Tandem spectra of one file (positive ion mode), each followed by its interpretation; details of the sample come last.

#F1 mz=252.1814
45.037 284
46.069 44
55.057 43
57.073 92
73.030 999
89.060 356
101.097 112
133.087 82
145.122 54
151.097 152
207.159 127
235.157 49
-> [M+NH4]+ of C11H22O5; a weak lead is 2-[2-(2-butoxyethoxy)ethoxy]ethyl formate, CCCCOCCOCCOCCOC=O or something close to it. Likely class: Carboxylic acids and derivatives. Estimated probability 0.52. Retention time: 4.1 min.
Fragment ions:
- 235.157: C11H23O5+ (NH3 lost)
- 207.159: C10H23O4+ (CH3NO lost)
- 151.097: C6H15O4+
- 145.122: C8H17O2+
- 133.087: C6H13O3+
- 101.097: C6H13O+
- 89.060: C4H9O2+
- 73.030: C3H5O2+
Candidates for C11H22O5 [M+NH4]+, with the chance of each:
- 2-[2-(2-butoxyethoxy)ethoxy]ethyl formate, CCCCOCCOCCOCCOC=O 0.42
- not listed 0.58

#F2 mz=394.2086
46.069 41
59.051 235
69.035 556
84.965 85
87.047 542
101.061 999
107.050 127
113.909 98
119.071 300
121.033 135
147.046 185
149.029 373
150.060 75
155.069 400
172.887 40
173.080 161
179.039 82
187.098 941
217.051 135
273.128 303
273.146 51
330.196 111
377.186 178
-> Ion formula probably C17H32NO9+. Estimated probability 0.57. Retention time: 4.2 min.
Fragment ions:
- 187.098: C9H15O4+
- 173.080: C8H13O4+
- 155.069: C8H11O3+
- 147.046: C9H7O2+
- 119.071: C5H11O3+
- 107.050: C7H7O+
- 101.061: C5H9O2+
- 69.035: C4H5O+
Candidates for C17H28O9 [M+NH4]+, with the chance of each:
- COC(=O)CC(C)OC(=O)CC(C)OC(=O)CC(C)OC(=O)CC(C)O (in silico) 0.13
- not listed 0.87

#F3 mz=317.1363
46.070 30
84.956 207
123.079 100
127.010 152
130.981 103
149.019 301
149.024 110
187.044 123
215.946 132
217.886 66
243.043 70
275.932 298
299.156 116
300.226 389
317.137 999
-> The ion is C13H26KO6+. Another ion of the same compound would help confirm this. Retention time: 4.2 min.

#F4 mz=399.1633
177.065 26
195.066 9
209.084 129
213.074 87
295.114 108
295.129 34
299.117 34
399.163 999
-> Ion formula probably C17H28NaO9+. This scan alone may not settle the call. Retention time: 4.2 min.

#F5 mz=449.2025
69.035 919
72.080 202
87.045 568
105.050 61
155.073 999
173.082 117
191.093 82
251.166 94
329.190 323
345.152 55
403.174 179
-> The ion is C20H33O11+. This scan alone may not settle the call. Retention time: 4.2 min.

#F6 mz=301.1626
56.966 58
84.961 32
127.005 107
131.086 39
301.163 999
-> The ion is C13H26NaO6+. Another ion of the same compound would help confirm this. Retention time: 4.3 min.

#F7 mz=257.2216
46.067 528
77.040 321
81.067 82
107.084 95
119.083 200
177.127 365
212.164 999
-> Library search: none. No confident formula. Neutral losses: C2H7N to 212.164. Retention time: 4.3 min.

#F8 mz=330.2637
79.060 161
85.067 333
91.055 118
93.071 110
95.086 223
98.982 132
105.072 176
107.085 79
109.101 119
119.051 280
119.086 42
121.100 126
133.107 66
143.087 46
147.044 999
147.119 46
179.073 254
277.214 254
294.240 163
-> Ion formula probably C18H36NO4+. This scan alone may not settle the call. Retention time: 4.3 min.

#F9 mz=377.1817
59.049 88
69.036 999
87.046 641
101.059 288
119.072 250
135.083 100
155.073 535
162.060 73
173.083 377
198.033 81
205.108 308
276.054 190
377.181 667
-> The ion is C17H29O9+. Another ion of the same compound would help confirm this. Much of the strong signal is not assigned to this ion. Retention time: 4.3 min.

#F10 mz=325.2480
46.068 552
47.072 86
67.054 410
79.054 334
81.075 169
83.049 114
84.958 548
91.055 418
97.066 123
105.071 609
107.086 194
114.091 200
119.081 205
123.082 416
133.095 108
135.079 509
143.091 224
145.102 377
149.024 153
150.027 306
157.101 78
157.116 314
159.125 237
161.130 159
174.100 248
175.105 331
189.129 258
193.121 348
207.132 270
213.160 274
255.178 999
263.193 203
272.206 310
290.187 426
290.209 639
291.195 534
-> Ion formula probably C18H33N2O3+. This scan alone may not settle the call. Retention time: 4.4 min.

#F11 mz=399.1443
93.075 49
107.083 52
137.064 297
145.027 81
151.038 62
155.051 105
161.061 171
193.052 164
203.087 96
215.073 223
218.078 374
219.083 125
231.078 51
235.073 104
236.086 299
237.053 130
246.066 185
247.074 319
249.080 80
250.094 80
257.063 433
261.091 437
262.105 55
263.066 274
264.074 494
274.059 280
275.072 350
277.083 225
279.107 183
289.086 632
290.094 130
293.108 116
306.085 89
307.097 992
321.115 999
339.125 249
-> [M+H]+ of C22H22O7; a weak lead is COc1cc(C2Oc3c(OC)cc(C=CC=O)cc3C2COC(C)=O)ccc1O or something close to it. Estimated probability 0.52. Retention time: 4.4 min.
Fragment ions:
- 339.125: C20H19O5+ (C2H4O2 lost)
- 321.115: C20H17O4+ (C2H6O3 lost)
- 307.097: C19H15O4+ (C3H8O3 lost)
- 289.086: C19H13O3+
- 261.091: C18H13O2+
- 247.074: C17H11O2+
- 215.073: C13H11O3+
- 203.087: C16H11+
- 161.061: C10H9O2+
- 155.051: C11H7O+
- 151.038: C8H7O3+
Candidates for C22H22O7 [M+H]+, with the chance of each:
- COc1cc(C2Oc3c(OC)cc(C=CC=O)cc3C2COC(C)=O)ccc1O 0.38
- not listed 0.62

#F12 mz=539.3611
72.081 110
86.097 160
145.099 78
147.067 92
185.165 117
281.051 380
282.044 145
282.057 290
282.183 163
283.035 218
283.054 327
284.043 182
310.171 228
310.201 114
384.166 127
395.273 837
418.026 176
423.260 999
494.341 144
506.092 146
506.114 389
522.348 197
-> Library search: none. No confident formula. Neutral losses: CH3NO to 494.341. Fragments with one fitting formula: 86.097 C5H12N+, 72.081 C4H10N+. Often a marker: 86.097 (leucine or isoleucine immonium); isomers are possible. Retention time: 4.4 min.

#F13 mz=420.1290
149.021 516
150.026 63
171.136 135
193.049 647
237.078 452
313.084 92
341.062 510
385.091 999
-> [M+NH4]+ of C20H18O9; best candidate, uncertain: O=C(O)c1ccc(C(=O)OCCOC(=O)c2ccc(C(=O)OCCO)cc2)cc1. Likely class: Benzene and substituted derivatives. Estimated probability 0.61. Retention time: 4.5 min.
Fragment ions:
- 385.091: C20H17O8+ (H2O + NH3 lost)
- 237.078: C12H13O5+
- 193.049: C10H9O4+
Candidates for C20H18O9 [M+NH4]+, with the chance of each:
- O=C(O)c1ccc(C(=O)OCCOC(=O)c2ccc(C(=O)OCCO)cc2)cc1 0.61
- O=C(O)c1cccc(C(=O)OCCOC(=O)c2ccc(C(=O)OCCO)cc2)c1 0.05
- not listed 0.34

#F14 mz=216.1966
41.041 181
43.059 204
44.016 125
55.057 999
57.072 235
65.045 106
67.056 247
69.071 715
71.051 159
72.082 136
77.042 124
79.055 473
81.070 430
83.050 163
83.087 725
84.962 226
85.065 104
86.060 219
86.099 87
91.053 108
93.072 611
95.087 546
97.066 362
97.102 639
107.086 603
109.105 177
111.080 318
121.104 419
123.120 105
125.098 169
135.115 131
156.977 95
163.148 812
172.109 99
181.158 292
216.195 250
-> The ion is C12H26NO2+. Estimated probability 1.00. Retention time: 4.5 min.
Fragment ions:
- 216.195: C12H26NO2+ precursor
- 181.158: C12H21O+ (H2O + NH3 lost)
- 163.148: C12H19+ (2 H2O + NH3 lost)
- 111.080: C7H11O+
- 107.086: C8H11+
- 97.102: C7H13+
- 97.066: C6H9O+
- 95.087: C7H11+
- 91.053: C7H7+
- 86.060: C4H8NO+
- 85.065: C5H9O+
- 83.087: C6H11+
- 83.050: C5H7O+
- 81.070: C6H9+
- 79.055: C6H7+
- 72.082: C4H10N+
- 71.051: C4H7O+
- 69.071: C5H9+
- 67.056: C5H7+
- 57.072: C4H9+
Candidates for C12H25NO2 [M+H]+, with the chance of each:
- 12-hydroxydodecanamide, NC(=O)CCCCCCCCCCCO 0.15
- 3-hydroxydodecanamide, CCCCCCCCCC(O)CC(N)=O 0.07
- not listed 0.78

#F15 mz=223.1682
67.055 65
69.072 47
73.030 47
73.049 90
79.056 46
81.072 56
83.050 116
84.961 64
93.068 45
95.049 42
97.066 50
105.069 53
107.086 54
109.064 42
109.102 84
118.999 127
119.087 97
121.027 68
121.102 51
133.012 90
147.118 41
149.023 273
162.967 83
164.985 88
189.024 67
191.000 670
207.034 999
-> Likely formula C14H22O2 ([M+H]+, ion C14H23O2+). Much of the strong signal is not assigned to this ion. Retention time: 4.5 min.

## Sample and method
Source given for the study: unidentified soil organisms
Acquired on: TripleTOF 5600
Run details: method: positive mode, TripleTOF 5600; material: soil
Title: Nitrogen deposition soil samples
